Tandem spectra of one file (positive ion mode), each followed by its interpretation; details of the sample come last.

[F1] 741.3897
70.0645:100[C4H8N+] 71.0679:8 84.0441:7[C4H6NO+] 86.0958:16[C5H12N+] 102.0549:5[C4H8NO2+] 110.0715:5[C5H8N3+] 120.0813:25[C8H10N+] 127.0864:30[C6H11N2O+] 137.0709:6[C7H9N2O+] 155.0815:31[C7H11N2O2+] 156.0860:5 183.1492:9[C10H19N2O+] 188.1430:8[C13H18N+] 217.1310:5 228.1359:5 230.1133:20[C9H16N3O4+] 244.1298:5 284.1226:5 365.2171:6 415.2218:6 484.2911:8 512.2866:17 594.3244:5[C27H44N7O8+ (loss of C9H9NO)] 741.3883:43[C36H53N8O9+ precursor]
Call: Tentative composition C36H53N8O9+. A better scan would help confirm this. RT = 8.6 min.
Ranked candidates for C36H52N8O9 [M+H]+: 0.19 CCC(C)C(NC(=O)C1CCCN1C(=O)CNC(=O)C1CCCN1C(=O)C(N)Cc1ccccc1)C(=O)N1CCCC1C(=O)NC(CC(N)=O)C(=O)O | 0.81 none of these

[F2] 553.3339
70.0645:42[C4H8N+] 86.0960:11[C5H12N+] 141.1023:4[C7H13N2O+] 155.1183:5[C8H15N2O+] 200.1396:30[C9H18N3O2+] 228.1346:20[C10H18N3O3+] 229.1545:32[C11H21N2O3+] 326.2076:100[C16H28N3O4+] 327.2107:18
Call: [M+H]+ of C26H44N6O7; a weak lead is CCC(C)C(NC(=O)C(N)CC(N)=O)C(=O)N1CCCC1C(=O)N1CCCC1C(=O)NC(CC(C)C)C(=O)O or something close to it. Likely class: Polypeptides. RT = 8.6 min.
Ranked candidates for C26H44N6O7 [M+H]+: 0.30 CCC(C)C(NC(=O)C(N)CC(N)=O)C(=O)N1CCCC1C(=O)N1CCCC1C(=O)NC(CC(C)C)C(=O)O | 0.10 CCC(C)C(NC(=O)C1CCCN1C(=O)C1CCCN1C(=O)C(NC(=O)C(N)CC(N)=O)C(C)CC)C(=O)O (in silico) | 0.60 none of these

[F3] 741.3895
70.0648:100[C4H8N+] 71.0681:4 86.0960:13[C5H12N+] 120.0808:25[C8H10N+] 127.0868:24[C6H11N2O+] 137.0704:5[C7H9N2O+] 155.0812:25[C7H11N2O2+] 183.1492:11[C10H19N2O+] 217.1339:5[C13H17N2O+] 228.1343:6[C10H18N3O3+] 230.1142:24 244.1288:8[C10H18N3O4+] 365.2174:4 415.2188:13 440.2473:4[C15H34N7O8+] 484.2922:9 512.2857:13 513.2938:7 594.3231:5[C27H44N7O8+ (loss of C9H9NO)] 741.3893:50[C36H53N8O9+ precursor]
Call: C36H53N8O9+; most likely C36H52N8O9 as [M+H]+. No structure assigned. A better scan would help confirm this. RT = 8.6 min.
Ranked candidates for C36H52N8O9 [M+H]+: 0.25 CCC(C)C(NC(=O)C1CCCN1C(=O)CNC(=O)C1CCCN1C(=O)C(N)Cc1ccccc1)C(=O)N1CCCC1C(=O)NC(CC(N)=O)C(=O)O | 0.03 CC(C)CC(NC(=O)C1CCCN1C(=O)CNC(=O)C1CCCN1C(=O)C(N)Cc1ccccc1)C(=O)N1CCCC1C(=O)NC(CC(N)=O)C(=O)O (in silico) | 0.72 none of these

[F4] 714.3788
70.0645:100[C4H8N+] 84.0802:5[C5H10N+] 86.0955:12 120.0812:9[C8H10N+] 127.0866:30[C6H11N2O+] 128.0894:4 155.0815:18[C7H11N2O2+] 183.1498:5[C10H19N2O+] 211.1457:6 217.1347:6 230.1132:7[C9H16N3O4+] 245.1297:8[C14H17N2O2+] 252.1322:4 316.1875:8 337.2222:4 365.2198:8 470.2602:42[C21H36N5O7+] 471.2619:12 609.3396:4[C32H45N6O6+ (loss of C3H7NO3)] 714.3780:20[C35H52N7O9+ precursor]
Call: C35H52N7O9+; most likely C35H51N7O9 as [M+H]+. No structure assigned. A better scan would help confirm this. RT = 8.6 min.
Ranked candidates for C35H51N7O9 [M+H]+: 0.10 CCC(C)C(NC(=O)C1CCCN1C(=O)CNC(=O)C1CCCN1C(=O)C(Cc1ccccc1)NC(=O)C1CCCN1)C(=O)NC(CO)C(=O)O (in silico) | 0.90 none of these

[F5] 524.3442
70.0646:89[C4H8N+] 72.0804:24[C4H10N+] 86.0958:26[C5H12N+] 110.0715:4[C5H8N3+] 116.0706:34[C5H10NO2+] 169.1338:41[C9H17N2O+] 185.1649:12[C10H21N2O+] 197.1281:100[C10H17N2O2+] 198.1313:11 211.1452:5[C11H19N2O2+] 213.1234:9[C10H17N2O3+] 213.1586:19 214.1627:5 215.1409:5 234.1227:5 310.2144:14[C18H30O4+•] 312.1927:24[C15H26N3O4+]
Call: [M+H]+ of C26H45N5O6; a weak lead is CC(C)CC(NC(=O)C(N)C(C)C)C(=O)N1CCCC1C(=O)NC(C(=O)N1CCCC1C(=O)O)C(C)C or something close to it. RT = 8.6 min.
Ranked candidates for C26H45N5O6 [M+H]+: 0.60 CC(C)CC(NC(=O)C(N)C(C)C)C(=O)N1CCCC1C(=O)NC(C(=O)N1CCCC1C(=O)O)C(C)C | 0.03 CCC(C)C(NC(=O)C(N)C(C)C)C(=O)N1CCCC1C(=O)NC(C(=O)N1CCCC1C(=O)O)C(C)C (in silico) | 0.37 none of these

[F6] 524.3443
70.0647:92[C4H8N+] 72.0806:24[C4H10N+] 86.0960:26[C5H12N+] 116.0709:35[C5H10NO2+] 169.1338:47[C9H17N2O+] 185.1651:21[C10H21N2O+] 197.1283:100[C10H17N2O2+] 198.1326:10 213.1246:9 213.1598:18[C11H21N2O2+] 215.1392:7[C10H19N2O3+] 310.2134:15[C16H28N3O3+] 312.1929:20[C15H26N3O4+] 313.1961:5
Call: [M+H]+ of C26H45N5O6; a weak lead is CC(C)CC(NC(=O)C(N)C(C)C)C(=O)N1CCCC1C(=O)NC(C(=O)N1CCCC1C(=O)O)C(C)C or something close to it. Likely class: Polypeptides. RT = 8.6 min.
Ranked candidates for C26H45N5O6 [M+H]+: 0.60 CC(C)CC(NC(=O)C(N)C(C)C)C(=O)N1CCCC1C(=O)NC(C(=O)N1CCCC1C(=O)O)C(C)C | 0.03 CCC(C)C(NC(=O)C(N)C(C)C)C(=O)N1CCCC1C(=O)NC(C(=O)N1CCCC1C(=O)O)C(C)C (in silico) | 0.37 none of these

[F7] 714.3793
70.0647:100[C4H8N+] 72.0803:5[C4H10N+] 84.0794:4 86.0964:20[C5H12N+] 120.0814:21[C8H10N+] 127.0875:28[C6H11N2O+] 155.0826:20[C7H11N2O2+] 183.1501:9[C10H19N2O+] 211.1430:5 217.1355:6 230.1122:5 245.1299:6 252.1375:6 316.1854:8 326.2080:4 337.2239:6[C17H29N4O3+] 365.2206:11 373.2081:5[C16H29N4O6+] 470.2608:59[C21H36N5O7+] 471.2643:13 617.3282:6[C30H45N6O8+ (loss of C5H7NO)] 714.3771:20[C35H52N7O9+ precursor]
Call: C35H52N7O9+; most likely C35H51N7O9 as [M+H]+. No structure assigned. A better scan would help confirm this. RT = 8.6 min.
Ranked candidates for C35H51N7O9 [M+H]+: 0.10 CCC(C)C(NC(=O)C1CCCN1C(=O)CNC(=O)C1CCCN1C(=O)C(Cc1ccccc1)NC(=O)C1CCCN1)C(=O)NC(CO)C(=O)O (in silico) | 0.90 none of these

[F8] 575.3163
70.0645:100[C4H8N+] 72.0802:14[C4H10N+] 86.0956:31[C5H12N+] 88.0385:4[C3H6NO2+] 110.0724:10 116.0710:9[C5H10NO2+] 120.0809:9[C8H10N+] 127.0855:5 136.0758:5[C8H10NO+] 138.0523:7[C5H9NNaO2+] 141.1031:5[C7H13N2O+] 155.0824:8 155.1173:7[C8H15N2O+] 183.1499:24[C10H19N2O+] 186.1230:5[C8H16N3O2+] 200.1389:4[C9H18N3O2+] 211.1438:21[C11H19N2O2+] 217.1359:7 229.1556:9 245.1278:14[C14H17N2O2+] 251.1513:5 268.1283:4 330.2023:13[C15H28N3O5+] 341.1473:4 365.1755:5 462.2332:10 463.2336:4 477.2678:4[C22H38N4NaO6+ (loss of C4H6N2O)] 575.3145:77[C26H44N6NaO7+ precursor]
Call: [M+Na]+ of C26H44N6O7; a weak lead is CCC(C)C(NC(=O)C(N)CC(N)=O)C(=O)N1CCCC1C(=O)N1CCCC1C(=O)NC(CC(C)C)C(=O)O or something close to it. This ion alone may not settle the call. RT = 8.6 min

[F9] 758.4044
70.0647:100[C4H8N+] 71.0679:5 72.0802:31[C4H10N+] 86.0969:12[C5H12N+] 120.0811:12[C8H10N+] 141.1015:4[C7H13N2O+] 171.1503:12[C9H19N2O+] 199.1435:12[C10H19N2O2+] 217.1329:6[C13H17N2O+] 229.1541:5[C11H21N2O3+] 245.1136:63[C10H17N2O5+] 245.1302:9 246.1157:7 270.1815:4[C13H24N3O3+] 316.1673:4 367.2335:6 489.2346:33[C24H33N4O7+] 490.2362:7 514.3009:7 560.2719:11[C27H38N5O8+ (loss of C10H18N2O2)] 561.2731:4 758.4037:8[C37H56N7O10+ precursor]
Call: C37H56N7O10+; most likely C37H55N7O10 as [M+H]+. No structure assigned. A better scan would help confirm this. RT = 8.6 min

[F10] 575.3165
70.0647:92[C4H8N+] 71.0679:8 72.0802:20[C4H10N+] 84.0449:8[C4H6NO+] 84.0797:5 85.0845:4 86.0964:35[C5H12N+] 102.0545:4[C4H8NO2+] 104.0536:9 110.0713:19[C5H8N3+] 115.0861:8[C5H11N2O+] 116.0697:11 120.0808:6[C8H10N+] 127.0854:5 138.0524:9[C5H9NNaO2+] 178.1329:4 183.1486:17[C10H19N2O+] 186.1231:5[C8H16N3O2+] 211.1453:15 217.1321:6 223.1538:4 229.1535:17 245.1283:8[C14H17N2O2+] 261.1239:6[C14H17N2O3+] 298.1382:4[C11H21N3NaO5+] 328.2225:4[C16H30N3O4+] 330.2029:12 348.1921:5[C18H26N3O4+] 462.2337:11 463.2369:7 575.3165:100[C26H44N6NaO7+ precursor]
Call: [M+Na]+ of C26H44N6O7; a weak lead is CCC(C)C(NC(=O)C(N)CC(N)=O)C(=O)N1CCCC1C(=O)N1CCCC1C(=O)NC(CC(C)C)C(=O)O or something close to it. This ion alone may not settle the call. RT = 8.6 min

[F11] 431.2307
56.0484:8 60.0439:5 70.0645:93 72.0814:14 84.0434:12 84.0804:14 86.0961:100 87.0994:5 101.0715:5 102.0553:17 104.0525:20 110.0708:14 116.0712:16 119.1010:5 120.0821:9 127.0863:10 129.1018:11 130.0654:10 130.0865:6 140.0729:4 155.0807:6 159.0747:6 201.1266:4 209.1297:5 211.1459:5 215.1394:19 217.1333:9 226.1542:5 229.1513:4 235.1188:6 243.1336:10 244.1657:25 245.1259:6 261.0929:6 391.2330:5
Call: Low-mass fragments fit 130.0865 C6H12NO2+, 130.0654 C9H8N+, 116.0712 C5H10NO2+, 110.0708 C5H8N3+, 102.0553 C4H8NO2+, 101.0715 C4H9N2O+, 86.0961 C5H12N+, 84.0804 C5H10N+, 72.0814 C4H10N+, 70.0645 C4H8N+. RT = 8.6 min

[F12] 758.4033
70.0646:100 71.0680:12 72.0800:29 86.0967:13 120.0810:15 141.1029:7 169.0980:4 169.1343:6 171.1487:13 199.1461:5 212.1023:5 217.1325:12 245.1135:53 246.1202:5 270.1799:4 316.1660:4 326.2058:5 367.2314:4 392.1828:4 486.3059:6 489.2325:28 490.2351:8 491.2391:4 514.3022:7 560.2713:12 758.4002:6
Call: Low-mass fragments fit 169.1343 C9H17N2O+, 141.1029 C7H13N2O+, 120.0810 C8H10N+, 86.0967 C5H12N+, 70.0646 C4H8N+. RT = 8.7 min

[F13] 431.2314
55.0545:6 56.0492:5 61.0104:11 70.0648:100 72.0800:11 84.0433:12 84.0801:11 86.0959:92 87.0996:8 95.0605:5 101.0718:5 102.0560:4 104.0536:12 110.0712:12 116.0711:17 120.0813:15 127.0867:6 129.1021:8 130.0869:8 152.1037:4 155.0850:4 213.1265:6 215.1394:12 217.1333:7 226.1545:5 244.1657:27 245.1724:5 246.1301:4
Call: Low-mass fragments fit 130.0869 C6H12NO2+, 129.1021 C6H13N2O+, 127.0867 C6H11N2O+, 120.0813 C8H10N+, 116.0711 C5H10NO2+, 110.0712 C5H8N3+, 86.0959 C5H12N+, 70.0648 C4H8N+, 55.0545 C4H7+. RT = 8.7 min

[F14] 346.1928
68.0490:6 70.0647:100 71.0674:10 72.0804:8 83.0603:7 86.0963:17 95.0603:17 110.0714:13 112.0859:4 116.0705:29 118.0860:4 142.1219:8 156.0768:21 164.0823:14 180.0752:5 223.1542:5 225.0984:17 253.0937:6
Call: Low-mass fragments fit 116.0705 C5H10NO2+, 110.0714 C5H8N3+, 95.0603 C5H7N2+, 86.0963 C5H12N+, 83.0603 C4H7N2+, 72.0804 C4H10N+, 70.0647 C4H8N+, 68.0490 C4H6N+. Ranked ion formulas (unconfirmed): C19H25FN3O2+ (67% of fragment height). RT = 8.7 min

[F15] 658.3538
70.0646:100[C4H8N+] 71.0681:7 72.0805:8[C4H10N+] 86.0960:20[C5H12N+] 120.0806:9[C8H10N+] 127.0863:21[C6H11N2O+] 130.0491:8[C5H8NO3+] 147.0768:18[C5H11N2O3+] 155.0816:11[C7H11N2O2+] 183.1497:9[C10H19N2O+] 211.1439:15[C11H19N2O2+] 229.1540:5[C11H21N2O3+] 245.1136:6[C10H17N2O5+] 260.1568:4 302.1491:5 357.2130:34[C16H29N4O5+] 399.2045:5 461.2364:12[C18H33N6O8+ (loss of C14H15N)] 658.3552:8[C32H48N7O8+ precursor]
Call: C32H48N7O8+; most likely C32H47N7O8 as [M+H]+. No structure assigned. RT = 8.7 min

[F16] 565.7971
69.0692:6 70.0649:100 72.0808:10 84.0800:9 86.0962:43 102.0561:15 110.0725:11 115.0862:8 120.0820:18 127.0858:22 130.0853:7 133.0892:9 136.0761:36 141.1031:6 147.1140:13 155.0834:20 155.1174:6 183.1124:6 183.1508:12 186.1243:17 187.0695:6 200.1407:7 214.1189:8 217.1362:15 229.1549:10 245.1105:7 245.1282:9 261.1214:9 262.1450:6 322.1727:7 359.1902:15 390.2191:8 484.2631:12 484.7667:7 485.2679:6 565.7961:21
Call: Low-mass fragments fit 136.0761 C8H10NO+, 115.0862 C5H11N2O+, 86.0962 C5H12N+, 72.0808 C4H10N+, 70.0649 C4H8N+, 69.0692 C5H9+. RT = 8.7 min

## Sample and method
Sample origin: Pseudomonas aeruginosa
Acquired on: timsTOF Pro
Preparation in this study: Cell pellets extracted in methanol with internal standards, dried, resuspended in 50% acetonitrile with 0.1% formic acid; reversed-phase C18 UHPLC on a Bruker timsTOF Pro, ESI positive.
Run details: method: reversed-phase C18 LC-MS, ESI positive, timsTOF Pro; strain: isolate ZG8038581181; material: bacterial cell pellet; extract: methanol; medium: LB medium; time: grown to OD600 about 2
Study: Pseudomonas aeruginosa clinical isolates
